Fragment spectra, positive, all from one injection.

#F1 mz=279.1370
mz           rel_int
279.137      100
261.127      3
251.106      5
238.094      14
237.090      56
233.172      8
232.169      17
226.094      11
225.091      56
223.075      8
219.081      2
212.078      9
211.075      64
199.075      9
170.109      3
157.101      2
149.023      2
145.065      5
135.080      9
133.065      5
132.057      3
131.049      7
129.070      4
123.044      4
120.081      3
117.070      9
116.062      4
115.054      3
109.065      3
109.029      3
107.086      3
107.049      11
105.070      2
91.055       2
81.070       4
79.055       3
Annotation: Tentatively Oc1ccc2cc1Oc1ccc(cc1)CCC=CC=CC2 or a related isomer (C19H18O2, [M+H]+). Estimated probability 0.51. Observed at 3.1 min.
Structure candidates for C19H18O2 [M+H]+, most likely first: 0.41 Oc1ccc2cc1Oc1ccc(cc1)CCC=CC=CC2 | 0.03 Oc1ccc2cc1-c1cc(ccc1O)CCC=CC=CC2 | 0.56 something else
Assigned peaks: 79.055 = C6H7+ | 81.070 = C6H9+ | 107.049 = C7H7O+ | 109.029 = C6H5O2+ | 109.065 = C7H9O+ | 115.054 = C9H7+ | 117.070 = C9H9+ | 123.044 = C7H7O2+ | 129.070 = C10H9+ | 131.049 = C9H7O+ | 133.065 = C9H9O+ | 135.080 = C9H11O+ | 145.065 = C10H9O+ | 199.075 = C13H11O2+ (C6H8 lost) | 211.075 = C14H11O2+ (C5H8 lost) | 223.075 = C15H11O2+ (C4H8 lost) | 225.091 = C15H13O2+ (C4H6 lost) | 237.090 = C16H13O2+ (C3H6 lost) | 251.106 = C17H15O2+ (C2H4 lost) | 261.127 = C19H17O+ (H2O lost) | 279.137 = C19H19O2+ (precursor)

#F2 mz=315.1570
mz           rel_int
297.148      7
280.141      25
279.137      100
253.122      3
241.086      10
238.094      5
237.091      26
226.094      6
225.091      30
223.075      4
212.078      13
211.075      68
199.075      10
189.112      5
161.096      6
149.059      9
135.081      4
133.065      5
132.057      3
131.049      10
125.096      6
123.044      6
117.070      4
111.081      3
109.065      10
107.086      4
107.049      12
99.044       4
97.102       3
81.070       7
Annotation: Ion C19H23O4+, likely [M+H]+ of C19H22O4; structure open. Estimated probability 0.87. Observed at 3.1 min.
Structure candidates for C19H22O4 [M+H]+, most likely first: 0.16 Oc1ccc2cc1Oc1ccc(cc1)CCC(O)CC(O)CC2 | 0.05 Oc1ccc2cc1Oc1ccc(cc1)CCCCC(O)C(O)C2 (in silico) | 0.79 something else
Assigned peaks: 81.070 = C6H9+ | 107.049 = C7H7O+ | 109.065 = C7H9O+ | 123.044 = C7H7O2+ | 125.096 = C8H13O+ | 131.049 = C9H7O+ | 133.065 = C9H9O+ | 149.059 = C9H9O2+ | 161.096 = C11H13O+ | 189.112 = C9H17O4+ | 199.075 = C13H11O2+ | 211.075 = C14H11O2+ | 225.091 = C15H13O2+ (C4H10O2 lost) | 237.091 = C16H13O2+ (C3H10O2 lost) | 241.086 = C15H13O3+ (C4H10O lost) | 279.137 = C19H19O2+ (2 H2O lost) | 297.148 = C19H21O3+ (H2O lost)

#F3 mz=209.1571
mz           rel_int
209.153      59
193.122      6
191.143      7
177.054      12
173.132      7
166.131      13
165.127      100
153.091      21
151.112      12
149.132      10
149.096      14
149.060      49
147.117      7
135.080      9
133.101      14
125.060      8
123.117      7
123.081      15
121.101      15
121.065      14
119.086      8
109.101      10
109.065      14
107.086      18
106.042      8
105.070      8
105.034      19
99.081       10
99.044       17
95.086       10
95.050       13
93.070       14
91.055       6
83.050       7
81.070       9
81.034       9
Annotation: No formula scored well. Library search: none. Observed at 3.2 min.

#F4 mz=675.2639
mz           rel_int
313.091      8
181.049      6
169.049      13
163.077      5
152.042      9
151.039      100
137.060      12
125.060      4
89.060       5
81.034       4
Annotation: Tentatively COc1cc(CC(CO)C(CO)Cc2ccc(OC3OC(COC(=O)c4ccc(O)c(OC)c4)C(O)C(O)C3O)c(OC)c2)ccc1O or a related isomer (C34H42O14, [M+H]+). Estimated probability 0.52. Observed at 3.2 min.
Structure candidates for C34H42O14 [M+H]+, most likely first: 0.41 COc1cc(CC(CO)C(CO)Cc2ccc(OC3OC(COC(=O)c4ccc(O)c(OC)c4)C(O)C(O)C3O)c(OC)c2)ccc1O | 0.59 something else
Assigned peaks: 81.034 = C5H5O+ | 89.060 = C4H9O2+ | 125.060 = C7H9O2+ | 137.060 = C8H9O2+ | 151.039 = C8H7O3+ | 169.049 = C8H9O4+ | 181.049 = C9H9O4+ | 313.091 = C14H17O8+

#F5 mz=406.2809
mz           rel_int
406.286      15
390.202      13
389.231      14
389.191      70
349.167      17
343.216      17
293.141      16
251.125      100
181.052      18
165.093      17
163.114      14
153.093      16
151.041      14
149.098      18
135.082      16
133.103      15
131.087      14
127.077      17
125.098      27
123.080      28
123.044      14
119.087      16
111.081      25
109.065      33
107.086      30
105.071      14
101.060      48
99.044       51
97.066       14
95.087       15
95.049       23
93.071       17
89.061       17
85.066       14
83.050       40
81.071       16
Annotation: Low-mass fragments fit 123.080 C8H11O+, 123.044 C7H7O2+, 111.081 C7H11O+, 109.065 C7H9O+, 107.086 C8H11+, 101.060 C5H9O2+, 99.044 C5H7O2+, 95.049 C6H7O+. No formula scored well. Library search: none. Observed at 3.2 min.

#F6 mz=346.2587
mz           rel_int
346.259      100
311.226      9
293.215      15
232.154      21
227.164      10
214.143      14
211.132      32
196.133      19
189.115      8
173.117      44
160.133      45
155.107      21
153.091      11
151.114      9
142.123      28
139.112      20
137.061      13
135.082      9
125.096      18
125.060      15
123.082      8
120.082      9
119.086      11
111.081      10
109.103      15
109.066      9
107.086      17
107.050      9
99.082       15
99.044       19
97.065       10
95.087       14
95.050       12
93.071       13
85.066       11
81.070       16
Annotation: Ion C18H36NO5+, likely [M+H]+ of C18H35NO5; structure open. Estimated probability 0.84. Observed at 3.3 min.
Assigned peaks: 81.070 = C6H9+ | 95.050 = C6H7O+ | 97.065 = C6H9O+ | 99.044 = C5H7O2+ | 107.050 = C7H7O+ | 107.086 = C8H11+ | 111.081 = C7H11O+ | 119.086 = C9H11+ | 125.060 = C7H9O2+ | 125.096 = C8H13O+ | 139.112 = C9H15O+ | 142.123 = C8H16NO+ | 153.091 = C9H13O2+ | 155.107 = C9H15O2+ | 160.133 = C8H18NO2+ | 173.117 = C9H17O3+ | 189.115 = C12H15NO+• | 214.143 = C11H20NO3+ | 227.164 = C13H23O3+ | 232.154 = C11H22NO4+ | 346.259 = C18H36NO5+ (precursor)

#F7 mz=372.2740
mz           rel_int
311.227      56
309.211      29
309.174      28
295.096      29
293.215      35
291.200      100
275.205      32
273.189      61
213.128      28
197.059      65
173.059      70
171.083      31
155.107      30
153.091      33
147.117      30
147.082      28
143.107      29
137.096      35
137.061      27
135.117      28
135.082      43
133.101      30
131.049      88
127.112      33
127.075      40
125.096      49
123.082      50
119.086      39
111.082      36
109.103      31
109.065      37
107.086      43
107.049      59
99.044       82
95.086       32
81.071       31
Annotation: Ion C20H38NO5+, likely [M+NH4]+ of C20H34O5; structure open. A better scan would help confirm this. Estimated probability 0.79. Observed at 3.3 min.
Assigned peaks: 81.071 = C6H9+ | 95.086 = C7H11+ | 99.044 = C5H7O2+ | 107.049 = C7H7O+ | 107.086 = C8H11+ | 109.065 = C7H9O+ | 119.086 = C9H11+ | 125.096 = C8H13O+ | 127.075 = C7H11O2+ | 127.112 = C8H15O+ | 131.049 = C9H7O+ | 133.101 = C10H13+ | 135.117 = C10H15+ | 137.096 = C9H13O+ | 143.107 = C8H15O2+ | 147.117 = C11H15+ | 153.091 = C9H13O2+ | 155.107 = C9H15O2+ | 173.059 = C11H9O2+

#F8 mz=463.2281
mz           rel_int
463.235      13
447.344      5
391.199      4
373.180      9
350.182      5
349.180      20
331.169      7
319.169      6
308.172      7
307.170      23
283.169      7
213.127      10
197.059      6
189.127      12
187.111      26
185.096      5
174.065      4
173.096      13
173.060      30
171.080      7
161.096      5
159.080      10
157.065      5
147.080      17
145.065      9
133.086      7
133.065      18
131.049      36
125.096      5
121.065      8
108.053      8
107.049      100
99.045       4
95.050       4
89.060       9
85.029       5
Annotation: Low-mass fragments fit 133.086 C6H13O3+, 121.065 C8H9O+, 107.049 C7H7O+, 89.060 C4H9O2+, 85.029 C4H5O2+. No formula scored well. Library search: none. Observed at 3.3 min.

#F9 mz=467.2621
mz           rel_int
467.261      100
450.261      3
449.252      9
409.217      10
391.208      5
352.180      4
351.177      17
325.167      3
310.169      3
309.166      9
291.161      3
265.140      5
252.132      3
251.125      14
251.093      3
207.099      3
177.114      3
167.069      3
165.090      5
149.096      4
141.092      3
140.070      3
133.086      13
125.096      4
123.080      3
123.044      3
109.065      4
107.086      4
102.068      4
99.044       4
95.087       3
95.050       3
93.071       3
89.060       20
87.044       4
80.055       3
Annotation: Ion C23H40NaO8+, likely [M+Na]+ of C23H40O8; structure open. A better scan would help confirm this. Estimated probability 0.74. Observed at 3.3 min.
Assigned peaks: 87.044 = C4H7O2+ | 89.060 = C4H9O2+ | 95.050 = C6H7O+ | 99.044 = C5H7O2+ | 107.086 = C8H11+ | 109.065 = C7H9O+ | 123.044 = C7H7O2+ | 123.080 = C8H11O+ | 125.096 = C8H13O+ | 133.086 = C6H13O3+ | 149.096 = C10H13O+ | 167.069 = C7H12NaO3+ | 207.099 = C10H16NaO3+ | 251.093 = C13H15O5+ | 251.125 = C12H20NaO4+ | 265.140 = C13H22NaO4+ | 351.177 = C17H28NaO6+ | 391.208 = C20H32NaO6+ (C3H8O2 lost) | 449.252 = C23H38NaO7+ (H2O lost) | 450.261 = C23H39NaO7+• | 467.261 = C23H40NaO8+ (precursor)

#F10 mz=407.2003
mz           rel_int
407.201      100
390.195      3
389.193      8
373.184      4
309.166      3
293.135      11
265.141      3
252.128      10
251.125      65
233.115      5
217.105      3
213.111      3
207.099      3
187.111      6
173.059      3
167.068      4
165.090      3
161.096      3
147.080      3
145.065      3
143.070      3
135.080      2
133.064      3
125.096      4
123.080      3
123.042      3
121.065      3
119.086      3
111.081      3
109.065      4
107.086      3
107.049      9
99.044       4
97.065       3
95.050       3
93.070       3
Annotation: Low-mass fragments fit 125.096 C8H13O+, 109.065 C7H9O+, 107.049 C7H7O+, 99.044 C5H7O2+. No formula scored well. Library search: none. Observed at 3.3 min.

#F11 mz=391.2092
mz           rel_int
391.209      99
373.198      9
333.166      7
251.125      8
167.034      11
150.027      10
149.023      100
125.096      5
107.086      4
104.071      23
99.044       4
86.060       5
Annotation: Low-mass fragments fit 125.096 C8H13O+, 104.071 C4H10NO2+. No formula scored well. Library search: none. Observed at 3.3 min.

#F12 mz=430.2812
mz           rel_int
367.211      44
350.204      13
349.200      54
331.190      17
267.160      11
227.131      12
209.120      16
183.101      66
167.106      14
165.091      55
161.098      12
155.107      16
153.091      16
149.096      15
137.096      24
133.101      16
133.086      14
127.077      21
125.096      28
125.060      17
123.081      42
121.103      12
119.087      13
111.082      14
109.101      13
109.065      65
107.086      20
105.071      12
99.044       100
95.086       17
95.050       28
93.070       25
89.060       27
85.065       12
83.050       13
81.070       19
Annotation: Low-mass fragments fit 155.107 C9H15O2+, 149.096 C10H13O+, 137.096 C9H13O+, 133.101 C10H13+, 133.086 C6H13O3+, 125.096 C8H13O+, 125.060 C7H9O2+, 123.081 C8H11O+, 109.101 C8H13+, 109.065 C7H9O+, 107.086 C8H11+, 99.044 C5H7O2+, 95.086 C7H11+, 95.050 C6H7O+, 93.070 C7H9+, 89.060 C4H9O2+, 85.065 C5H9O+, 83.050 C5H7O+, 81.070 C6H9+. Possible markers: 89.060 (polyethylene glycol unit). Formula candidates: C22H40NO7+ (96% of fragment height). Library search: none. Observed at 3.3 min.

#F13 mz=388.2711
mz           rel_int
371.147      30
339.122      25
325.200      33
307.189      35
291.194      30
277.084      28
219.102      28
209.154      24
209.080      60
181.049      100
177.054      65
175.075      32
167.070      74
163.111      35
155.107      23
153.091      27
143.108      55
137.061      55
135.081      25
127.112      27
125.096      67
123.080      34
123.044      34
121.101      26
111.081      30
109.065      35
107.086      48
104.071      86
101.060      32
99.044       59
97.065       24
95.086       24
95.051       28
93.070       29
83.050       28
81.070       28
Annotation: Low-mass fragments fit 155.107 C9H15O2+, 135.081 C9H11O+, 127.112 C8H15O+, 125.096 C8H13O+, 123.080 C8H11O+, 123.044 C7H7O2+, 121.101 C9H13+, 111.081 C7H11O+, 109.065 C7H9O+, 107.086 C8H11+, 104.071 C4H10NO2+, 101.060 C5H9O2+, 99.044 C5H7O2+, 97.065 C6H9O+, 95.086 C7H11+, 93.070 C7H9+, 83.050 C5H7O+, 81.070 C6H9+. No formula scored well. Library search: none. Observed at 3.4 min.

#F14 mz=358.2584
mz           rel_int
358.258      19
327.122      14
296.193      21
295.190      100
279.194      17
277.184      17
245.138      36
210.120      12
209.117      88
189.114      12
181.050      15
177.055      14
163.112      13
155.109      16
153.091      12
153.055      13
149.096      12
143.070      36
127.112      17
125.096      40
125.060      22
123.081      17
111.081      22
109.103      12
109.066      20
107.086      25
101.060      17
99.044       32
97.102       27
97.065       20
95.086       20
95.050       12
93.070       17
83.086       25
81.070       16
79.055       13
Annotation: Tentative composition C19H36NO5+. A better scan would help confirm this. Estimated probability 0.79. Observed at 3.4 min.
Assigned peaks: 79.055 = C6H7+ | 81.070 = C6H9+ | 83.086 = C6H11+ | 93.070 = C7H9+ | 95.050 = C6H7O+ | 95.086 = C7H11+ | 97.065 = C6H9O+ | 97.102 = C7H13+ | 99.044 = C5H7O2+ | 101.060 = C5H9O2+ | 107.086 = C8H11+ | 111.081 = C7H11O+ | 123.081 = C8H11O+ | 125.060 = C7H9O2+ | 125.096 = C8H13O+ | 127.112 = C8H15O+ | 143.070 = C7H11O3+ | 149.096 = C10H13O+ | 153.055 = C8H9O3+ | 153.091 = C9H13O2+ | 163.112 = C11H15O+ | 177.055 = C10H9O3+ | 181.050 = C9H9O4+ | 189.114 = C12H15NO+• | 245.138 = C12H21O5+ | 295.190 = C17H27O4+ (C2H9NO lost) | 358.258 = C19H36NO5+ (precursor)

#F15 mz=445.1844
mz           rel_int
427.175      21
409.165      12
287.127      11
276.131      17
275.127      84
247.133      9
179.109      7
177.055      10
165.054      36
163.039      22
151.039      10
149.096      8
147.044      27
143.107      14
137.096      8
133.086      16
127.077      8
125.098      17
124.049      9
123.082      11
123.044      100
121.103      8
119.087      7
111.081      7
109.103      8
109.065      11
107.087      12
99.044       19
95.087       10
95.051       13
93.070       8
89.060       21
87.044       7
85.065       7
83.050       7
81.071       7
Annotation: Neutral losses: H2O to 427.175, 2 H2O to 409.165. Low-mass fragments fit 149.096 C10H13O+, 143.107 C8H15O2+, 137.096 C9H13O+, 133.086 C6H13O3+, 123.044 C7H7O2+, 111.081 C7H11O+, 109.065 C7H9O+, 99.044 C5H7O2+, 93.070 C7H9+, 89.060 C4H9O2+, 87.044 C4H7O2+, 85.065 C5H9O+. Possible markers: 133.086 (polyethylene glycol unit), 89.060 (polyethylene glycol unit). No formula scored well. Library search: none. Observed at 3.4 min.

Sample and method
Source given for the study: environmental samples
MS platform: Q Exactive
Setting: roommates apartment
Extract: 50% ethanol swab
Material: surface swab
Title: MS Human Habitat Group 4
